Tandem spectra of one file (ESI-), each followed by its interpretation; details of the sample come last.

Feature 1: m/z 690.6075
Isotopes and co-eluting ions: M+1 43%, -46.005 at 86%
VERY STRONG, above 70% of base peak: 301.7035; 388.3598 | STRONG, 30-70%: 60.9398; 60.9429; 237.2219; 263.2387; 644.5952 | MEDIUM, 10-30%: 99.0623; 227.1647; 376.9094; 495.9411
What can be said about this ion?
Composition C43H80NO5-; not identified further. Another ion of the same compound would help confirm this. RT = 12.2 min

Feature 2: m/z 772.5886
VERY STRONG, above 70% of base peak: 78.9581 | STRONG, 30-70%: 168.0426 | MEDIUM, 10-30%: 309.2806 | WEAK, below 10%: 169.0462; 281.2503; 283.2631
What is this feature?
Ion formula probably C43H83NO8P-. The spectrum may be mixed. RT = 12.2 min

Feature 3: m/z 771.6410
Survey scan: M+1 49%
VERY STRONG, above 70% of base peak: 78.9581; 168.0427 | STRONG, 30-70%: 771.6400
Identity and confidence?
Ion formula probably C44H88N2O6P-. RT = 12.2 min

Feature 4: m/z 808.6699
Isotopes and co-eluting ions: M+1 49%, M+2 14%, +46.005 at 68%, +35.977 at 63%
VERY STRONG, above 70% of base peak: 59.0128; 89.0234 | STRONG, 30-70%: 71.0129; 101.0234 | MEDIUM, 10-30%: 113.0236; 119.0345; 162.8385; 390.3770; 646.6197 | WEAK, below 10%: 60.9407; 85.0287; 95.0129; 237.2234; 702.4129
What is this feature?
Ion formula probably C48H90NO8-. Another ion of the same compound would help confirm this. RT = 12.2 min

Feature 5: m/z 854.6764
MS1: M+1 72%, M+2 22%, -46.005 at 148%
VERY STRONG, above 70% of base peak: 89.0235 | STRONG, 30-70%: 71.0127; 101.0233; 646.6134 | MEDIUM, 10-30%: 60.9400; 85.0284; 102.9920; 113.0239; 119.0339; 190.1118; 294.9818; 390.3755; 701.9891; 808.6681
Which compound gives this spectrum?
Ion formula probably C49H92NO10-. RT = 12.2 min

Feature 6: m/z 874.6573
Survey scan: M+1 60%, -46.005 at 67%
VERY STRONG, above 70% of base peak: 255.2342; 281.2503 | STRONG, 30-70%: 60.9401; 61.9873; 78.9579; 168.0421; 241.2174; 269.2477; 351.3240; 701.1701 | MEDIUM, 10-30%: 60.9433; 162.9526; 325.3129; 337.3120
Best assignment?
Ion formula probably C48H93NO10P-. This scan alone may not settle the call. RT = 12.2 min

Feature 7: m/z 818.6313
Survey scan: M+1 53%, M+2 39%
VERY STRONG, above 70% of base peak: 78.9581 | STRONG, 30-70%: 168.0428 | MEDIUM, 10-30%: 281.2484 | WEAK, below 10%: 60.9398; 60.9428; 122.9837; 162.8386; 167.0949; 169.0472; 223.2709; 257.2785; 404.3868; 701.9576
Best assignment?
Ion formula probably C46H89ClNO8-. Another ion of the same compound would help confirm this. RT = 12.3 min

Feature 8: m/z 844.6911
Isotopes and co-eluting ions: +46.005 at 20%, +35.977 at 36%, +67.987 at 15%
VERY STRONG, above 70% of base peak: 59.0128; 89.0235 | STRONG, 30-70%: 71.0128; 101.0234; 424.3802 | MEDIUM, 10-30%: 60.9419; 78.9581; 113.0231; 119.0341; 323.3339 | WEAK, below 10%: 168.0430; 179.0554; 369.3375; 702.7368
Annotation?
Ion formula probably C48H94NO10-. RT = 12.3 min

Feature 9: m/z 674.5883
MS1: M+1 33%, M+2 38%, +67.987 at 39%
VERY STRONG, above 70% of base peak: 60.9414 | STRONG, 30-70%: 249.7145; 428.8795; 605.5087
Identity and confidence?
Ion formula probably C40H81ClNO4-. Another ion of the same compound would help confirm this. Some main peaks are unassigned, so the spectrum may be mixed. RT = 12.3 min

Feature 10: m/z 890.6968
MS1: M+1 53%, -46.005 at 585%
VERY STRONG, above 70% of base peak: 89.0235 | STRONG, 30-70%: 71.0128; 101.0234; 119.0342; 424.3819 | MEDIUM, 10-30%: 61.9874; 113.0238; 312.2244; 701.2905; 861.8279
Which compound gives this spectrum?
Ion formula probably C49H96NO12-. Another ion of the same compound would help confirm this. RT = 12.3 min

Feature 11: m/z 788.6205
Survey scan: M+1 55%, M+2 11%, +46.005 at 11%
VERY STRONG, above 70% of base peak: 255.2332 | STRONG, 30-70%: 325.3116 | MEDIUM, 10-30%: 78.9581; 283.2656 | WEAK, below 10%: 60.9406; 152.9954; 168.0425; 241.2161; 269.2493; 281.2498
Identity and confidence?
Tentatively the lipid PC 36:0 (C44H88NO8P, [M-H]-). Confidence 0.59. RT = 12.3 min.
Fragment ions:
325.3116 C21H41O2-
283.2656 C18H35O2-
281.2498 C18H33O2-
269.2493 C17H33O2-
255.2332 C16H31O2-

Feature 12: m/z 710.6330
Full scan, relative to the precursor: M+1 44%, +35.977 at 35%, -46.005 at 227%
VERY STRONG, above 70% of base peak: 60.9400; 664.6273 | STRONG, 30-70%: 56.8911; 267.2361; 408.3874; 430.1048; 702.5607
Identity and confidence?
Ion formula probably C43H84NO6-. Some main peaks are unassigned, so the spectrum may be mixed. RT = 12.4 min

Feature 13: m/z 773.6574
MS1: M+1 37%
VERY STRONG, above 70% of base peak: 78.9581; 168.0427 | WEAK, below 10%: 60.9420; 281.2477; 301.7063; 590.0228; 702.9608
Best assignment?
Ion formula probably C44H90N2O6P-. Another ion of the same compound would help confirm this. RT = 12.4 min

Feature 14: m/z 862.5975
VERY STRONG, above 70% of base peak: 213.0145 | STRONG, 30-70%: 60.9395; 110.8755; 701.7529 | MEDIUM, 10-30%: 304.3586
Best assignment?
Ion formula probably C49H85NO9P-. The spectrum may be mixed. RT = 12.4 min

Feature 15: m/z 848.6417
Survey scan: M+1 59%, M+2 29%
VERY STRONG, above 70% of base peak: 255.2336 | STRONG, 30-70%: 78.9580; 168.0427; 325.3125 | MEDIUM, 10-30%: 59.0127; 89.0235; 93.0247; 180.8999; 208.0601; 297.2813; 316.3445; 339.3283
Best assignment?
Likely the lipid HexCer 41:1;O3 (C47H91NO9, [M+Cl]-). Another ion of the same compound would help confirm this. Confidence 0.76. RT = 12.4 min.
Fragment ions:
339.3283 C22H43O2-
325.3125 C21H41O2-
297.2813 C19H37O2-
255.2336 C16H31O2-
168.0427 C8H8O4-•

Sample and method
Source: Danio rerio
Acquired on: Thermo Q Exactive HF-X Orbitrap
Preparation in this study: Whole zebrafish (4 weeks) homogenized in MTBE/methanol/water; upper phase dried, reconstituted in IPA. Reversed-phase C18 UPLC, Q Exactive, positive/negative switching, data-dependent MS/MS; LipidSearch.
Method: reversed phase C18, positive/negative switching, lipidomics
Material: muscle
Genotype: wild type
Time: 4 weeks
Sample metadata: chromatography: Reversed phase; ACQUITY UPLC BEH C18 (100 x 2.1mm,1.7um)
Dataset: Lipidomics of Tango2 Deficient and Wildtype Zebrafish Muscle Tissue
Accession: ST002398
